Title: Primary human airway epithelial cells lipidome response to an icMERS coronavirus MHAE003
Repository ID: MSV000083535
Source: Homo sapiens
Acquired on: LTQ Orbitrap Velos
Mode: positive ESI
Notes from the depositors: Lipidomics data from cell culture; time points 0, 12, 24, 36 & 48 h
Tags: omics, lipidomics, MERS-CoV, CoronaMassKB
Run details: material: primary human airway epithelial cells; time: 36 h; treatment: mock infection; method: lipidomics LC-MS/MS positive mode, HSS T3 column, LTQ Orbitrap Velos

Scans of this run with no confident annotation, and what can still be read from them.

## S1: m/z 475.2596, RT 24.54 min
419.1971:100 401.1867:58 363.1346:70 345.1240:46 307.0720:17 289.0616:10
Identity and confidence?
Mass differences fit C4H8 to 419.1971. Formula candidates: C27H40O5P+ 0.34; C26H39N2O4S+ 0.27.

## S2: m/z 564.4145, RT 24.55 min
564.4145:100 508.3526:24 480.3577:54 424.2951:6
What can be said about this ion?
Tentative composition C35H54N3O3+. (p = 0.52).
Peaks: 424.2951 C26H38N3O2+ loss of C9H16O; 508.3526 C31H46N3O3+ loss of C4H8; 564.4145 precursor

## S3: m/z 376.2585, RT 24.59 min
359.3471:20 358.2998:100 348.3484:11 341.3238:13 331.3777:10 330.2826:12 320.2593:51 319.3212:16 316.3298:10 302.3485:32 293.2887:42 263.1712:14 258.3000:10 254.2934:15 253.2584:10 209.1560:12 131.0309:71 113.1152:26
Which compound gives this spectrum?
Tentative composition C21H34N3O3+. This scan alone may not settle the call.

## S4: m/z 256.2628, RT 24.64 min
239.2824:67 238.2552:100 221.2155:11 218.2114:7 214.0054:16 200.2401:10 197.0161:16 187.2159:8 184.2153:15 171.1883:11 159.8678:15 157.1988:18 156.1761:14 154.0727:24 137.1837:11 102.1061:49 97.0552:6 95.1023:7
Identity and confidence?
Tentative composition C16H34NO+. Some main peaks are unassigned, so the spectrum may be mixed.

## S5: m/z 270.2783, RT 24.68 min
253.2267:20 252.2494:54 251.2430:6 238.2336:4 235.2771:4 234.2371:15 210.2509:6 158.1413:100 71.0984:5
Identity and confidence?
Tentative composition C17H36NO+. This scan alone may not settle the call. Some main peaks are unassigned, so the spectrum may be mixed.

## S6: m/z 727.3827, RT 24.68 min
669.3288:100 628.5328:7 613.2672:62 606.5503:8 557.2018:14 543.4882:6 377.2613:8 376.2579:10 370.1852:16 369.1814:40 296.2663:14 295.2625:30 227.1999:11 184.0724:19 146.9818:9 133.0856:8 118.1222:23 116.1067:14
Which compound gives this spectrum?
By mass alone: 118.1222 C6H16NO+.

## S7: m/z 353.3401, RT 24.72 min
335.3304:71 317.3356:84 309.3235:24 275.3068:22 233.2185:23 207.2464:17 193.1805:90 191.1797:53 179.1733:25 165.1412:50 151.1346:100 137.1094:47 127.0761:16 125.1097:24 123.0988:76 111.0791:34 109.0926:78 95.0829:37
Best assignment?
Tentative composition C23H45O2+. Some main peaks are unassigned, so the spectrum may be mixed.

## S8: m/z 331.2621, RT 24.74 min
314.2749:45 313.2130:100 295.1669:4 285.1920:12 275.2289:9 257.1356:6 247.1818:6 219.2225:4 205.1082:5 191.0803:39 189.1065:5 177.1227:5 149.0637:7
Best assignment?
Tentative composition C22H35O2+. This scan alone may not settle the call. Some main peaks are unassigned, so the spectrum may be mixed.

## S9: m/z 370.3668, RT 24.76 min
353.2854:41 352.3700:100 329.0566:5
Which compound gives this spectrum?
Tentative composition C23H48NO2+. This scan alone may not settle the call. Some main peaks are unassigned, so the spectrum may be mixed.

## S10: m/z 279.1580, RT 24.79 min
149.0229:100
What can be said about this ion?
Tentatively Dibutyl phthalate, CCCCOC(=O)c1ccccc1C(=O)OCCCC or a related isomer (C16H22O4, [M+H]+). Class: Benzene and substituted derivatives. (p = 0.51).
Peaks: 149.0229 C8H5O3+ loss of C8H18O
Chance of each structure for C16H22O4 [M+H]+: Dibutyl phthalate, CCCCOC(=O)c1ccccc1C(=O)OCCCC, p=0.51; Diisobutyl phthalate, CC(C)COC(=O)c1ccccc1C(=O)OCC(C)C, p=0.07; MEHP, CCCCC(CC)COC(=O)c1ccccc1C(=O)O, p=0.05; not listed, p=0.37

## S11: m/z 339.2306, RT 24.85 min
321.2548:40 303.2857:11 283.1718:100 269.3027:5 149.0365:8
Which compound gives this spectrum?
Ion formula C23H31O2+; adduct and structure open. This scan alone may not settle the call.

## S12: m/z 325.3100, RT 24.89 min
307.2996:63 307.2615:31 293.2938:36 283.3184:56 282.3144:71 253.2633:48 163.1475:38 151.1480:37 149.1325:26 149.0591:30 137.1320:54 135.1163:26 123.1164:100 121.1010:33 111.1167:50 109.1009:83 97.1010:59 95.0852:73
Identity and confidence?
Likely formula C21H40O2 ([M+H]+, ion C21H41O2+). (p = 0.87).
Peaks: 95.0852 C7H11+; 97.1010 C7H13+; 109.1009 C8H13+; 111.1167 C8H15+; 121.1010 C9H13+; 123.1164 C9H15+; 135.1163 C10H15+ loss of C11H26O2; 137.1320 C10H17+ loss of C11H24O2; 149.1325 C11H17+ loss of C10H24O2; 151.1480 C11H19+ loss of C10H22O2; 163.1475 C12H19+ loss of C9H22O2; 307.2996 C21H39O+ loss of H2O

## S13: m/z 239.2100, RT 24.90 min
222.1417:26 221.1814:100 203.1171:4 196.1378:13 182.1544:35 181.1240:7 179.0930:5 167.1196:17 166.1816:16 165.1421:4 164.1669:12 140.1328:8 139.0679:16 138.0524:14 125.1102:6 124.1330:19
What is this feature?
Ion formula C14H27N2O+; adduct and structure open. This scan alone may not settle the call. Some main peaks are unassigned, so the spectrum may be mixed.

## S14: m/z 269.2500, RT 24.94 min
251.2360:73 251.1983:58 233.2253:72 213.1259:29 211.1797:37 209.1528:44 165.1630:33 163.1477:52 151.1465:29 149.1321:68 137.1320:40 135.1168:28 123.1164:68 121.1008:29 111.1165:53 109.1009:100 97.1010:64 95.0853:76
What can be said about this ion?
No annotation.

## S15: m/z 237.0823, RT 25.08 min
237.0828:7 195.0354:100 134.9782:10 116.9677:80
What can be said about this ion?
Reads as calcium adduct ion (CaC8H21O3S+). (p = 0.93)

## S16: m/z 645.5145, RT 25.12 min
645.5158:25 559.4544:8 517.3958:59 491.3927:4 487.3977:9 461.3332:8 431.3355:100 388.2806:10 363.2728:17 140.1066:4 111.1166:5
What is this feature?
Likely inorganic or metal-containing ion. This scan alone may not settle the call. (p = 0.75)

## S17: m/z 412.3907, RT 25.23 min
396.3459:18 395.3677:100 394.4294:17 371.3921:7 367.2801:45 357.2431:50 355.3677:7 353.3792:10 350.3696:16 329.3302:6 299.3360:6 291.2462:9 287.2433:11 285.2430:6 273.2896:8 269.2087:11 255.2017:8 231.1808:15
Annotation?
Tentative composition C29H50N+. Some main peaks are unassigned, so the spectrum may be mixed.

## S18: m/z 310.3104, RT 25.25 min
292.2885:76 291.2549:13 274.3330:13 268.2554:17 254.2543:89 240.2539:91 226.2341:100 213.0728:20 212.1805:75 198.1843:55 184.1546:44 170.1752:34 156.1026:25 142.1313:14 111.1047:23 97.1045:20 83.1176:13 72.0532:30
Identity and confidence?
Tentative composition C20H40NO+. This scan alone may not settle the call. Some main peaks are unassigned, so the spectrum may be mixed.

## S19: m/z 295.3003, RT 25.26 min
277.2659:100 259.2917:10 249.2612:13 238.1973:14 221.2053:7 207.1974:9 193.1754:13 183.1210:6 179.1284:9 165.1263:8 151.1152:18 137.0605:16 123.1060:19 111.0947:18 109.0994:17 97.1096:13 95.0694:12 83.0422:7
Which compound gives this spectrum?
Tentative composition C20H39O+. This scan alone may not settle the call. Some main peaks are unassigned, so the spectrum may be mixed.

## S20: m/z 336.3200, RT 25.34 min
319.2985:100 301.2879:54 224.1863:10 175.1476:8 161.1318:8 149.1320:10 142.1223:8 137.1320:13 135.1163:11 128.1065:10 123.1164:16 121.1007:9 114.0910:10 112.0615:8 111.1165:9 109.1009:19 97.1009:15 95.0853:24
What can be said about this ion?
By mass alone: 135.1163 C10H15+, 123.1164 C9H15+, 121.1007 C9H13+, 111.1165 C8H15+, 109.1009 C8H13+, 97.1009 C7H13+, 95.0853 C7H11+.

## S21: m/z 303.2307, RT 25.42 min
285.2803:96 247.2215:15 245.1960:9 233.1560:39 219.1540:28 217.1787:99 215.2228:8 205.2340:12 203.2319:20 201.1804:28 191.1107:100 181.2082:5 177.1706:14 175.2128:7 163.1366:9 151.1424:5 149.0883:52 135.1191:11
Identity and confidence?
Ion formula C20H31O2+; adduct and structure open. This scan alone may not settle the call. Some main peaks are unassigned, so the spectrum may be mixed.

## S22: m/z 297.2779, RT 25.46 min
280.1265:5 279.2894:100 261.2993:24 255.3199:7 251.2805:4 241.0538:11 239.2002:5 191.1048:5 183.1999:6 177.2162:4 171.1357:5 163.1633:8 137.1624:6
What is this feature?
Tentative composition C19H37O2+. Some main peaks are unassigned, so the spectrum may be mixed.

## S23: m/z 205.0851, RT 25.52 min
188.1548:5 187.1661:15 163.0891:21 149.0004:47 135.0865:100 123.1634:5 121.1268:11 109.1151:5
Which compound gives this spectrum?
Ion formula C12H13O3+; adduct and structure open. This scan alone may not settle the call. Some main peaks are unassigned, so the spectrum may be mixed.

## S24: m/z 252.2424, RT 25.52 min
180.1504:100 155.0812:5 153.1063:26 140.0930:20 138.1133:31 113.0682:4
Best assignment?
Ion formula C15H30N3+; adduct and structure open. This scan alone may not settle the call.

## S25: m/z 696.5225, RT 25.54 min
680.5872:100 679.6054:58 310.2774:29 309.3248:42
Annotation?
Ion formula C36H74NO11+; adduct and structure open. This scan alone may not settle the call. Some main peaks are unassigned, so the spectrum may be mixed.
